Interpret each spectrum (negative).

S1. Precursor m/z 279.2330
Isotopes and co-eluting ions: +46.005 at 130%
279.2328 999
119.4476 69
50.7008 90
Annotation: Best ion formula, uncertain: C18H31O2-. This scan alone may not settle the call. It comes off at 1.2 min. CE 30.

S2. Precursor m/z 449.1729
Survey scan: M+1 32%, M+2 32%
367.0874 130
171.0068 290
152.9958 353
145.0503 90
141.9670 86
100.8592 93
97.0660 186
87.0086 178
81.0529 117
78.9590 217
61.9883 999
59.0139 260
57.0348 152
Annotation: Best ion formula, uncertain: C24H30ClO6-. This ion alone may not settle the call. (p = 0.62). It comes off at 1.2 min. CE 30.
Assigned peaks: 171.0068 = C4H8ClO5-; 152.9958 = C4H6ClO4-; 145.0503 = C6H9O4-; 97.0660 = C6H9O-; 87.0086 = C3H3O3-; 78.9590 = CClO2-; 59.0139 = C2H3O2-; 57.0348 = C3H5O-

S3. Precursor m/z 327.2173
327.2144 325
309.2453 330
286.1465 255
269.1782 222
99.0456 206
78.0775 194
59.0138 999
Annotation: Ion formula C18H31O5-; adduct and structure open. This scan alone may not settle the call. (p = 0.92) The spectrum may be mixed. It comes off at 1.2 min. CE 30.
Assigned peaks: 327.2144 = C18H31O5- (precursor); 99.0456 = C5H7O2-; 59.0138 = C2H3O2-

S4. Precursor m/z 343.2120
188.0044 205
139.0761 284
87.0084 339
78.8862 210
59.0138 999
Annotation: Best ion formula, uncertain: C18H31O6-. (p = 0.90) The spectrum may be mixed. It comes off at 1.2 min. CE 30.
Assigned peaks: 139.0761 = C8H11O2-; 87.0084 = C3H3O3-; 59.0138 = C2H3O2-

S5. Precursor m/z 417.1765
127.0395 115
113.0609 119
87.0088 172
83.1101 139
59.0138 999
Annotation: Ion formula C19H29O10-; adduct and structure open. This scan alone may not settle the call. (p = 0.96) The spectrum may be mixed. It comes off at 1.2 min. CE 30.
Assigned peaks: 127.0395 = C6H7O3-; 113.0609 = C6H9O2-; 87.0088 = C3H3O3-; 59.0138 = C2H3O2-

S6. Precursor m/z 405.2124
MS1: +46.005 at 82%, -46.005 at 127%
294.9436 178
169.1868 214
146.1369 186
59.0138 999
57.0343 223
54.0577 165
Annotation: Best ion formula, uncertain: C19H33O9-. (p = 0.65). It comes off at 1.2 min. CE 30.
Assigned peaks: 59.0138 = C2H3O2-; 57.0343 = C3H5O-

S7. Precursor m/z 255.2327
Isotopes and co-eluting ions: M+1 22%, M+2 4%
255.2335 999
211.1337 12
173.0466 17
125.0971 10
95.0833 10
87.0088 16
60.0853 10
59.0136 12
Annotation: Best ion formula, uncertain: C16H31O2-. This scan alone may not settle the call. It comes off at 1.2 min. CE 30.

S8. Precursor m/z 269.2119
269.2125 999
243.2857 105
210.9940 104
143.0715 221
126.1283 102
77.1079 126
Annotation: Best ion formula, uncertain: C16H29O3-. The spectrum may be mixed. It comes off at 1.2 min. CE 30.

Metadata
Source: Caenorhabditis elegans
MS platform: Thermo Orbitrap ID-X Tribrid
Preparation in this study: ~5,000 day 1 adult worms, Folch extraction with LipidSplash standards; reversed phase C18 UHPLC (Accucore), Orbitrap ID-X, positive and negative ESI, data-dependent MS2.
Sample: method: negative mode lipidomics, C18; medium: NGM plates with OP50, 51 mM NaCl; genotype: osm-8(dr170) ptr-23(dr180) double mutant; time: day 1 adult; material: whole worms (day 1 adults)
Title: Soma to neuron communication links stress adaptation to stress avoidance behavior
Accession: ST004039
